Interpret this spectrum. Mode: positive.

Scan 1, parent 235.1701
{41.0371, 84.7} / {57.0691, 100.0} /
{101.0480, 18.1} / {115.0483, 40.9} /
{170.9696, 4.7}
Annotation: Tentative composition C15H23O2+. Much of the strong signal is not assigned to this ion. RT 443 s.

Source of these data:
Organism or sample type: Aspergillus parvulus
MS platform: 6545 Q-TOF LC/MS
This injection: setting: agar plate screening; strain: IBT 22039; medium: malt extract autolysate agar
Title: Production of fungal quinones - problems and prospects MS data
Tags: Penicillium, quinones, toluquinone, terreic acid, anthraquinones
